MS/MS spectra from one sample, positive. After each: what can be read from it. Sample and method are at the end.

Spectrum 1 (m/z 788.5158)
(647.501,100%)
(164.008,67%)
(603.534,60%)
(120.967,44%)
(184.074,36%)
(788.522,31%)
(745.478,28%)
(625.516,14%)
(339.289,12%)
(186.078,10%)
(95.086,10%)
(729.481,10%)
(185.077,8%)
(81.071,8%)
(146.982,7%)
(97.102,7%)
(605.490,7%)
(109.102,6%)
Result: Losses from the precursor: C2H8NO4P to 647.501. By mass alone: 109.102 C8H13+, 97.102 C7H13+, 95.086 C7H11+, 81.071 C6H9+. RT 526 s. CE 25.

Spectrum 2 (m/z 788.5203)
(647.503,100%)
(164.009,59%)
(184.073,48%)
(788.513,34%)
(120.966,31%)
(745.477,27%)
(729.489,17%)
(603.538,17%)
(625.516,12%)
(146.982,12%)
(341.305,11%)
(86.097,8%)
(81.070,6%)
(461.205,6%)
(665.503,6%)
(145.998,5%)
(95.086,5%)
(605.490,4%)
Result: Best ion formula, uncertain: C43H76NNaO8P+. RT 547 s. CE 25.

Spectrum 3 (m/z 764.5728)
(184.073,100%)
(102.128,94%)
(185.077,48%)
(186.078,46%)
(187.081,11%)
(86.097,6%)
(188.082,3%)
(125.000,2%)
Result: By mass alone: 102.128 C6H16N+, 86.097 C5H12N+. The spectrum may be mixed. RT 573 s. CE 25.

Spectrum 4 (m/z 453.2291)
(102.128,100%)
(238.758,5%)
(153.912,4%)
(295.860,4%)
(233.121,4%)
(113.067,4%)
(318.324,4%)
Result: By mass alone: 102.128 C6H16N+. Ranked ion formulas (unconfirmed): C28H29N4O2+ (score 0.11, explains 54%). RT 605 s. CE 25.

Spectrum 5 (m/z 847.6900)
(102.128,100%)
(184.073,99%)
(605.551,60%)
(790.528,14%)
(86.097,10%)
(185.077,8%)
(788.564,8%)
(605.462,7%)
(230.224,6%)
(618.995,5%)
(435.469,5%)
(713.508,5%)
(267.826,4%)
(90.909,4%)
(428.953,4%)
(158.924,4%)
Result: By mass alone: 102.128 C6H16N+, 86.097 C5H12N+. RT 656 s. CE 25.

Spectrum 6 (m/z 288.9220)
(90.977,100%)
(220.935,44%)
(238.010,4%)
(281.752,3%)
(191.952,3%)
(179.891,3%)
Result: Reads as inorganic or metal-containing ion. RT 664 s. CE 25.

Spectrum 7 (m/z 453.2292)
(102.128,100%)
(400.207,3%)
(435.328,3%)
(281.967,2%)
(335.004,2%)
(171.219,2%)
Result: By mass alone: 102.128 C6H16N+. RT 676 s. CE 25.

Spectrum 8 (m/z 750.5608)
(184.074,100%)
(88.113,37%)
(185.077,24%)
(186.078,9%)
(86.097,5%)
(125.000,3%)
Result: By mass alone: 88.113 C5H14N+, 86.097 C5H12N+. The spectrum may be mixed. RT 681 s. CE 25.

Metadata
Organism or sample type: Homo sapiens
Acquired on: Thermo Q Exactive Orbitrap
Run details: a blank or control run
This injection: material: renal cancer cells; genotype: control shRNA (shNC); extract: methanol-chloroform lipid extraction; medium: DMEM with 10% fetal bovine serum; strain: RCC4; method: positive ion mode
Study: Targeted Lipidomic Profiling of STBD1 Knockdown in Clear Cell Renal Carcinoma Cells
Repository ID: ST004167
